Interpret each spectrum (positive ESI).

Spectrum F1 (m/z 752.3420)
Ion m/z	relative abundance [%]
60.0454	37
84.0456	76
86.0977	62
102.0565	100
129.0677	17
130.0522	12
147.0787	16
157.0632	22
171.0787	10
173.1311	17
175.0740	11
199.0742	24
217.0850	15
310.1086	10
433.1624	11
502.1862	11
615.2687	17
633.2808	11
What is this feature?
Fragments with one fitting formula: 84.0456 C4H6NO+, 60.0454 C2H6NO+. Possible markers: 84.0456 (glutamate or glutamine fragment). RT = 197 s

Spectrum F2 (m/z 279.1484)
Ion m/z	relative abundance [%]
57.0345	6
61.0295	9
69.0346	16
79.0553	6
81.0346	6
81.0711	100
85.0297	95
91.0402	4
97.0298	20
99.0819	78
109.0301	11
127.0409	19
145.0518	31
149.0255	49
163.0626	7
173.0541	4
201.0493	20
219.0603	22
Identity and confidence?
Fragments with one fitting formula: 85.0297 C4H5O2+, 81.0711 C6H9+, 81.0346 C5H5O+, 79.0553 C6H7+, 69.0346 C4H5O+, 61.0295 C2H5O2+, 57.0345 C3H5O+. RT = 197 s

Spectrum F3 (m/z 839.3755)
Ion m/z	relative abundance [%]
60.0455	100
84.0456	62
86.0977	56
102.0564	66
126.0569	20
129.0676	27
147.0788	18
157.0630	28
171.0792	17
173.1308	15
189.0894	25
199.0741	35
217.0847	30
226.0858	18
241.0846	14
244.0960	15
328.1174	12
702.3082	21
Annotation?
Fragments with one fitting formula: 84.0456 C4H6NO+, 60.0455 C2H6NO+. Possible markers: 84.0456 (glutamate or glutamine fragment). RT = 198 s

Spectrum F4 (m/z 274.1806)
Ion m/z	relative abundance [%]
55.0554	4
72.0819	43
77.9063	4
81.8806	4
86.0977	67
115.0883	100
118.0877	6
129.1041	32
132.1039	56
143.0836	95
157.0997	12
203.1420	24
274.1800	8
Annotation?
Fragments with one fitting formula: 86.0977 C5H12N+, 72.0819 C4H10N+. Possible markers: 86.0977 (leucine or isoleucine immonium). RT = 198 s

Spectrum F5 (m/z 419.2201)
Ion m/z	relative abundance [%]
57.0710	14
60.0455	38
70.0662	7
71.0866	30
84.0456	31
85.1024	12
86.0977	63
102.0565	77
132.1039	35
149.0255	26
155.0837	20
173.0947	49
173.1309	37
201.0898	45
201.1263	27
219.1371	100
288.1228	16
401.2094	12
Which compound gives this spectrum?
Neutral losses: H2O to 401.2094. Fragments with one fitting formula: 86.0977 C5H12N+, 85.1024 C6H13+, 84.0456 C4H6NO+, 71.0866 C5H11+, 70.0662 C4H8N+, 60.0455 C2H6NO+, 57.0710 C4H9+. Possible markers: 86.0977 (leucine or isoleucine immonium), 84.0456 (glutamate or glutamine fragment). RT = 199 s

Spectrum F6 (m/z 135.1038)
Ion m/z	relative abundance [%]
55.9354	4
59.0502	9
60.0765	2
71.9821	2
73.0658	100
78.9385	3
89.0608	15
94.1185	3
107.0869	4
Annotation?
Neutral losses: C2H6O to 89.0608. Fragments with one fitting formula: 89.0608 C4H9O2+, 73.0658 C4H9O+, 59.0502 C3H7O+. Possible markers: 89.0608 (polyethylene glycol unit). RT = 199 s

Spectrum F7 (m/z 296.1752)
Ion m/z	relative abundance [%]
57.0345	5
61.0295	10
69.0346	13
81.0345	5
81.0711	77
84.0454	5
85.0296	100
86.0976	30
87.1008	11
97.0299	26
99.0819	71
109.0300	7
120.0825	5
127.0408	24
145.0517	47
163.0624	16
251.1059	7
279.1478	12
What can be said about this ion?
Neutral losses: NH3 to 279.1478. Fragments with one fitting formula: 86.0976 C5H12N+, 85.0296 C4H5O2+, 81.0711 C6H9+, 69.0346 C4H5O+, 61.0295 C2H5O2+. Possible markers: 86.0976 (leucine or isoleucine immonium). RT = 200 s

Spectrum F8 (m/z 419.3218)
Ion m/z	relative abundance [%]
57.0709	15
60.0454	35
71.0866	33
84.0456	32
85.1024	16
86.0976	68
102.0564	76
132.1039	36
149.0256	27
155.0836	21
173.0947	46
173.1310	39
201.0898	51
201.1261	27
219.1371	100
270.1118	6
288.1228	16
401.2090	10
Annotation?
Fragments with one fitting formula: 86.0976 C5H12N+, 85.1024 C6H13+, 84.0456 C4H6NO+, 71.0866 C5H11+, 60.0454 C2H6NO+, 57.0709 C4H9+. Possible markers: 86.0976 (leucine or isoleucine immonium), 84.0456 (glutamate or glutamine fragment). RT = 200 s

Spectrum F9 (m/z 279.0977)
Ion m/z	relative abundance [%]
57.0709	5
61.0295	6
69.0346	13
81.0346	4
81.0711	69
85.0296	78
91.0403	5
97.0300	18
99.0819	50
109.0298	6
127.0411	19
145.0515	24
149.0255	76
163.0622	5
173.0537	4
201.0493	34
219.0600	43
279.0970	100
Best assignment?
Neutral losses: C6H6 to 201.0493. Fragments with one fitting formula: 85.0296 C4H5O2+, 81.0711 C6H9+, 81.0346 C5H5O+, 69.0346 C4H5O+, 61.0295 C2H5O2+, 57.0709 C4H9+. RT = 200 s

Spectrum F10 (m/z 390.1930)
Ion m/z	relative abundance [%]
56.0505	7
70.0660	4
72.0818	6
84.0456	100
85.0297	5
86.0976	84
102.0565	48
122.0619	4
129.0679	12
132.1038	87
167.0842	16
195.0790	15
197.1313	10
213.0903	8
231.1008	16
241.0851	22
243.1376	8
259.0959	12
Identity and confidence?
Fragments with one fitting formula: 86.0976 C5H12N+, 84.0456 C4H6NO+, 72.0818 C4H10N+, 56.0505 C3H6N+. Possible markers: 86.0976 (leucine or isoleucine immonium), 84.0456 (glutamate or glutamine fragment). RT = 202 s

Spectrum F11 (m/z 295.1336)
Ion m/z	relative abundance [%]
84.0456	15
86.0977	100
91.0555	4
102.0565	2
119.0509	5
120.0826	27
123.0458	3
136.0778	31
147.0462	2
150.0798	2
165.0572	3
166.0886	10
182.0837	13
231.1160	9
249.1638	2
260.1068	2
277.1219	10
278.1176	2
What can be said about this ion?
Neutral losses: H2O to 277.1219. Fragments with one fitting formula: 86.0977 C5H12N+, 84.0456 C4H6NO+. Possible markers: 86.0977 (leucine or isoleucine immonium), 84.0456 (glutamate or glutamine fragment). RT = 203 s

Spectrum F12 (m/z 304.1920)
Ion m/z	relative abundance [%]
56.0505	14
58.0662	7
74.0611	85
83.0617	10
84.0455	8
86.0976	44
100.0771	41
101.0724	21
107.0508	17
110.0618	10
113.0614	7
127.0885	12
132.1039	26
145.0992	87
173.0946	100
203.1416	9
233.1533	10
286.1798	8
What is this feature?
Fragments with one fitting formula: 86.0976 C5H12N+, 84.0455 C4H6NO+, 74.0611 C3H8NO+, 58.0662 C3H8N+, 56.0505 C3H6N+. Possible markers: 86.0976 (leucine or isoleucine immonium). RT = 203 s

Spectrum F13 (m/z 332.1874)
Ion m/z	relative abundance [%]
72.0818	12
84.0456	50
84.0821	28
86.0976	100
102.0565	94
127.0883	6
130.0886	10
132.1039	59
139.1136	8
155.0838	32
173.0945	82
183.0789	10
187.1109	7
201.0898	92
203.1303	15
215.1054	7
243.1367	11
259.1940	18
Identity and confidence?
Fragments with one fitting formula: 86.0976 C5H12N+, 84.0456 C4H6NO+, 72.0818 C4H10N+. Possible markers: 86.0976 (leucine or isoleucine immonium), 84.0456 (glutamate or glutamine fragment). RT = 203 s

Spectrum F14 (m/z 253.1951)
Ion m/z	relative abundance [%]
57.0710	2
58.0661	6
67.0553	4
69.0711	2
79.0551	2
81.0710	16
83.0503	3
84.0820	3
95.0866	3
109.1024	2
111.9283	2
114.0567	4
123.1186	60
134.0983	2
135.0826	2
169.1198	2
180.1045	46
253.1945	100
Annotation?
Tentative composition C19H25+. The call may need more than this one scan. RT = 204 s

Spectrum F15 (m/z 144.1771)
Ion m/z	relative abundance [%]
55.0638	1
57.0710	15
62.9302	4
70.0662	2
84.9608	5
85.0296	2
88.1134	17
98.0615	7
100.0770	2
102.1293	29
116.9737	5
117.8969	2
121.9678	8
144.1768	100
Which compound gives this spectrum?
Neutral losses: C3H6 to 102.1293, C4H8 to 88.1134. Fragments with one fitting formula: 57.0710 C4H9+. RT = 204 s

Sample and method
Organism or sample type: Mus musculus
Mass spectrometer: Q Exactive
Study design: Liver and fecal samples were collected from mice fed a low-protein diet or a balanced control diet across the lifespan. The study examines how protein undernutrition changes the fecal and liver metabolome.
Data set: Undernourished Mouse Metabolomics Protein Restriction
